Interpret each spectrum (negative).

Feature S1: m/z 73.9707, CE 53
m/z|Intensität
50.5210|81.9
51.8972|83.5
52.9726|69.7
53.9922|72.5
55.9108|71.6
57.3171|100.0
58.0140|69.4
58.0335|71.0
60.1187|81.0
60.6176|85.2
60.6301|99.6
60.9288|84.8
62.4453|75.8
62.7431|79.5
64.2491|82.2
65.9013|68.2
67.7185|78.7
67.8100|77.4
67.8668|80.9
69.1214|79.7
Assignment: Likely inorganic or metal-containing ion. Eluted at 14.9 min.

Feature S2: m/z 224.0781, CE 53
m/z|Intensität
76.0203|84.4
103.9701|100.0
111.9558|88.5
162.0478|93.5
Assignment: Ion formula probably C8H10N5O3-. Much of the strong signal is not assigned to this ion. Eluted at 14.6 min.

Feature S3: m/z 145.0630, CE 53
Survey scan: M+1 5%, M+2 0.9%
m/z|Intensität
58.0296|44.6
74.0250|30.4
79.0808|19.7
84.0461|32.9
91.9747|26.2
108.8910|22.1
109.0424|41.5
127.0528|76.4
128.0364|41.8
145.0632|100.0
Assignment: Ion C5H9N2O3-, likely [M-H]- of C5H10N2O3; structure open. Eluted at 12.3 min.

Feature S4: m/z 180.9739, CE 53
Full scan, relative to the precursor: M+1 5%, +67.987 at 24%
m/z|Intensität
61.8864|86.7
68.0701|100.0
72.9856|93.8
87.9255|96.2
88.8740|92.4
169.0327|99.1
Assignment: Likely inorganic or metal-containing ion. Eluted at 12.3 min.

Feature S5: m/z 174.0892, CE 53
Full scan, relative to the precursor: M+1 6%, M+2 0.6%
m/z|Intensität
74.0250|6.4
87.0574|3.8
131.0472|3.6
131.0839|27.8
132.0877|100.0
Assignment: Precursor loses HNCO to 131.0839. Eluted at 12.7 min.

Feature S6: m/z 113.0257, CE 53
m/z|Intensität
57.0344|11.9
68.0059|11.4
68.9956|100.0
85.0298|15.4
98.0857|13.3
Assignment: Unknown. The spectrum may be mixed. Eluted at 17.2 min.

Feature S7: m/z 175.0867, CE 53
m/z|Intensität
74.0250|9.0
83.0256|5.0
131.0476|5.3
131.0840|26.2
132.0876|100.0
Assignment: Unknown. The spectrum may be mixed. Eluted at 12.8 min.

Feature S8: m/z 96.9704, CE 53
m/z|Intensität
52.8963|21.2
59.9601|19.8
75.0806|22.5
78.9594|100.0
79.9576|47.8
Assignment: Likely inorganic or metal-containing ion. The spectrum may be mixed. Eluted at 19.0 min.

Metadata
Source: Rattus norvegicus
Mass spectrometer: Thermo Q Exactive Orbitrap
Treatment: vehicle (saline)
Material: serum
Health: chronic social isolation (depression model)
Time: 3 weeks treatment
Run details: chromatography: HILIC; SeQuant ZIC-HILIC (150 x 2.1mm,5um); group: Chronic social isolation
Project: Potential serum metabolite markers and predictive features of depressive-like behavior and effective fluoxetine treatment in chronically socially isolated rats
